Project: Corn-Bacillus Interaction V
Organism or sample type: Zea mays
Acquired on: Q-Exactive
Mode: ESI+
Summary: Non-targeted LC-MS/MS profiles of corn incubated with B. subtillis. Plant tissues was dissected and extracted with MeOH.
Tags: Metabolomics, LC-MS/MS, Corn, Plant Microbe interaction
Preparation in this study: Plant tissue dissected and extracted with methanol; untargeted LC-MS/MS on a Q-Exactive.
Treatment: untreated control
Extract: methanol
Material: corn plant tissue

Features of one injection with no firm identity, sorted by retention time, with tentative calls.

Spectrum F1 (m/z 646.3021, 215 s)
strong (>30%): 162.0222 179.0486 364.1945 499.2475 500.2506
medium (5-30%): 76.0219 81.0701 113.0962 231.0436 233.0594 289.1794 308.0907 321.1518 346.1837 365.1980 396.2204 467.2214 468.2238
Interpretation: Fragments with one fitting formula: 113.0962 C7H13O+, 81.0701 C6H9+.

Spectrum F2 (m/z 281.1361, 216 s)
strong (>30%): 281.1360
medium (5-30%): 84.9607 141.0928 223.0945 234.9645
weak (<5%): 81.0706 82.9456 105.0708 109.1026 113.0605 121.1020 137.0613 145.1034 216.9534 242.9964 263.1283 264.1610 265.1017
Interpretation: Ion formula probably C13H22NaO5+.

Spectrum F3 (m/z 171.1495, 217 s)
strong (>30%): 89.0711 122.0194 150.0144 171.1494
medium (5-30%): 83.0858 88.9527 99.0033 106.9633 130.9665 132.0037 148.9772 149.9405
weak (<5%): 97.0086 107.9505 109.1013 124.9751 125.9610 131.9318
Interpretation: Ion formula probably C9H19N2O+. The call may need more than this one scan. Much of the strong signal is not assigned to this ion.

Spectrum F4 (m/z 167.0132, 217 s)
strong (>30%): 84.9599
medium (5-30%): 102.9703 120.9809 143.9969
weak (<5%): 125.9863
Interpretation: Reads as inorganic or metal-containing ion.

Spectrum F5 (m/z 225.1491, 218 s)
strong (>30%): 81.0337 [C5H5O+] 84.9599 143.9969 162.0076 182.0652 193.1224 [C12H17O2+ (loss of CH4O)]
medium (5-30%): 81.0701 [C6H9+] 83.0857 [C6H11+] 90.9768 93.0700 [C7H9+] 95.0492 [C6H7O+] 97.0648 [C6H9O+] 105.0700 [C8H9+] 123.0804 [C8H11O+] 147.1169 [C11H15+ (loss of C2H6O3)] 173.0625 175.0574 175.1118 [C12H15O+ (loss of CH6O2)]
Interpretation: Ion C13H21O3+, likely [M+H]+ of C13H20O3; structure open.
Structure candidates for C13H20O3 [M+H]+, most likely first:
methyl 8-(furan-2-yl)octanoate, COC(=O)CCCCCCCc1ccco1 (0.38)
other (0.62)

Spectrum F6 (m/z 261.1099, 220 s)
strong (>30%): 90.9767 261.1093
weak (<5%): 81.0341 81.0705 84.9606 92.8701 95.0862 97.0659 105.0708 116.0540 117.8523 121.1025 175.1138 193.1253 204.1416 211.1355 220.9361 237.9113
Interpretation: Composition C13H18NaO4+; not identified further. This ion alone may not settle the call.

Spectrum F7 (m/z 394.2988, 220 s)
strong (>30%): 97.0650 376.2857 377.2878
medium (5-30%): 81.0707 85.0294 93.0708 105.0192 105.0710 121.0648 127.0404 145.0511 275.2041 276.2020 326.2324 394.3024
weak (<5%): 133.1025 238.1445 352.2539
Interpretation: Fragments with one fitting formula: 121.0648 C8H9O+, 97.0650 C6H9O+, 93.0708 C7H9+, 81.0707 C6H9+.

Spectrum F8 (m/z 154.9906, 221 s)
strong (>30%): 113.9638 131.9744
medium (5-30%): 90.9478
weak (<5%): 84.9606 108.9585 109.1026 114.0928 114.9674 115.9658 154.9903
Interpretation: Reads as inorganic or metal-containing ion.

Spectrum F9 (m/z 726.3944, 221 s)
strong (>30%): 159.1170 [C12H15+] 255.1592 [C14H23O4+] 269.1746 [C15H25O4+] 349.2374 [C21H33O4+]
medium (5-30%): 81.0702 [C6H9+] 85.0286 [C4H5O2+] 93.0700 [C7H9+] 107.0856 [C8H11+] 121.1015 [C9H13+] 133.1015 [C10H13+] 135.1170 [C10H15+] 145.1014 [C11H13+] 149.1328 [C11H17+] 177.1302 179.1461 270.1786 275.2001 [C18H27O2+] 367.2501 [C24H33NO2+•]
Interpretation: Ion formula probably C33H60NO16+.

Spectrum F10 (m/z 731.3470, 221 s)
strong (>30%): 731.3461 [precursor]
medium (5-30%): 569.2943 [C27H46NaO11+] 570.3074
weak (<5%): 158.8346 162.1234 266.1931 407.2455 457.2090 [C22H33O10+] 467.7576 471.2276 619.2656 633.2830 698.5167
Interpretation: Ion formula probably C33H56NaO16+. This ion alone may not settle the call.

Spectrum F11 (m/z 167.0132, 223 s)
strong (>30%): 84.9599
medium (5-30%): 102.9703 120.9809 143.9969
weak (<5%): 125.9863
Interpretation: Reads as inorganic or metal-containing ion.

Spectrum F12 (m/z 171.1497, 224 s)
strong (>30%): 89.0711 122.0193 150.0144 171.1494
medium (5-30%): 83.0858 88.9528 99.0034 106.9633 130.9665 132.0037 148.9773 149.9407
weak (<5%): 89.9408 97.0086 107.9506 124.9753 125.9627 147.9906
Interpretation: Ion formula probably C9H19N2O+. The call may need more than this one scan. Much of the strong signal is not assigned to this ion.

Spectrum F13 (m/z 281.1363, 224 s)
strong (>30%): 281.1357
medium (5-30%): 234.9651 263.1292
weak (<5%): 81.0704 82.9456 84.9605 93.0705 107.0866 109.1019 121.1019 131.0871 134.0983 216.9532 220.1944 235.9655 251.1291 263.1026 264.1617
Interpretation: Ion formula probably C13H22NaO5+. This scan alone may not settle the call.

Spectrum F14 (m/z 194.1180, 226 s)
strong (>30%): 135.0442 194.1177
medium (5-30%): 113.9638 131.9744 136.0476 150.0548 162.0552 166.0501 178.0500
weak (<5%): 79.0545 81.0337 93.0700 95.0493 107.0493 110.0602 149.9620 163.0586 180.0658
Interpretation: Ion C11H16NO2+, likely [M+H]+ of C11H15NO2; structure open.

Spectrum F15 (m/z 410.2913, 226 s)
strong (>30%): 254.1751 [C14H24NO3+] 410.2905 [precursor]
medium (5-30%): 168.1021 [C9H14NO2+] 255.1785
weak (<5%): 81.0701 125.0966 226.1808 236.1651
Interpretation: Ion formula probably C23H40NO5+. This scan alone may not settle the call.

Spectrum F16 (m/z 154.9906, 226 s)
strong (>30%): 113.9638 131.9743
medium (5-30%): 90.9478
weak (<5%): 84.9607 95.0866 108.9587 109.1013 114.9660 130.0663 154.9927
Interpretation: Reads as inorganic or metal-containing ion.

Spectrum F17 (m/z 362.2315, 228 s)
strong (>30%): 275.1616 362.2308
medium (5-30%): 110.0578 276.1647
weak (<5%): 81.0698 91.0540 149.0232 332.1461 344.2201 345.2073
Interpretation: Ion formula probably C21H32NO4+. This scan alone may not settle the call.

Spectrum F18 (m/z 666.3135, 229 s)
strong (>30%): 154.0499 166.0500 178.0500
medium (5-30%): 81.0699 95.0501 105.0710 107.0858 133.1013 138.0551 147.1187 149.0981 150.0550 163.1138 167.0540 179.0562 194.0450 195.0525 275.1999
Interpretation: Fragments with one fitting formula: 154.0499 C7H8NO3+, 138.0551 C7H8NO2+, 133.1013 C10H13+, 107.0858 C8H11+, 81.0699 C6H9+.

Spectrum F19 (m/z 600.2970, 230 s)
strong (>30%): 282.1519 [C15H24NO2S+] 384.1717 [C18H28N2O5S+•] 453.2421 [C23H37N2O5S+] 454.2452
medium (5-30%): 81.0701 [C6H9+] 95.0856 [C7H11+] 168.0843 [C9H14NS+] 231.0435 264.1415 [C15H22NOS+] 270.1030 [C18H12N3+] 271.1091 275.2002 [C18H27O2+] 283.1553 350.2150 [C20H32NO2S+] 368.2259 [C20H34NO3S+] 385.1765 455.2423 525.2633 [C26H41N2O7S+ (loss of C2H5NO2)]
Interpretation: Ion formula probably C28H46N3O9S+. This scan alone may not settle the call.

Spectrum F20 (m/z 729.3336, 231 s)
strong (>30%): 729.3315 [precursor]
medium (5-30%): 567.2786 [C27H44NaO11+]
weak (<5%): 166.0506 259.0804 [C11H15O7+] 347.1006 568.2928 622.1816
Interpretation: Ion C33H54NaO16+, likely [M+Na]+ of C33H54O16; structure open.

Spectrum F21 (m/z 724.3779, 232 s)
strong (>30%): 291.1952 [C18H27O3+] 365.2325 [C21H33O5+]
medium (5-30%): 81.0709 [C6H9+] 93.0707 [C7H9+] 105.0712 107.0858 [C8H11+] 109.1013 [C8H13+] 133.1013 [C10H13+] 151.1122 [C10H15O+] 193.1254 223.1366 227.1313 253.1435 [C14H21O4+] 271.1589 273.1842 [C18H25O2+] 285.1686 [C15H25O5+] 292.1984 366.2360
Interpretation: Ion C33H58NO16+, likely [M+NH4]+ of C33H54O16; structure open. This ion alone may not settle the call.

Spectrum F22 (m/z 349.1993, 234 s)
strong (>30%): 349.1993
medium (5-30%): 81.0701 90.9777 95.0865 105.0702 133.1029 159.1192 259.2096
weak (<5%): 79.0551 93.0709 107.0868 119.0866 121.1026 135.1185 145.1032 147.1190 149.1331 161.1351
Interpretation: Ion formula probably C20H29O5+. This scan alone may not settle the call.

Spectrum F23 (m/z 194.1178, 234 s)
strong (>30%): 135.0442 [C8H7O2+ (loss of C3H9N)] 194.1177 [precursor]
medium (5-30%): 113.9638 131.9744 150.0551 [C8H8NO2+ (loss of C3H8)] 164.0707 [C9H10NO2+ (loss of C2H6)] 166.0500 178.0501
weak (<5%): 81.0703 95.0493 [C6H7O+ (loss of C5H9NO)] 107.0492 [C7H7O+ (loss of C4H9NO)] 109.9591 110.0603 [C6H8NO+ (loss of C5H8O)] 136.0477 145.0284 149.0472 149.9613 177.0547
Interpretation: Ion C11H16NO2+, likely [M+H]+ of C11H15NO2; structure open.

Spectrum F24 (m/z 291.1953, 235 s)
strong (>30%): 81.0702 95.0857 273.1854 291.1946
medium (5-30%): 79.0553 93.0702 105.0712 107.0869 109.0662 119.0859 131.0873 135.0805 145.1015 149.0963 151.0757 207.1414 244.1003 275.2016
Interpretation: Composition C18H27O3+; not identified further.

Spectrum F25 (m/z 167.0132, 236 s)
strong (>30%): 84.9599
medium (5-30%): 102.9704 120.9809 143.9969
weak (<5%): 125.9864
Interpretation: Reads as inorganic or metal-containing ion.
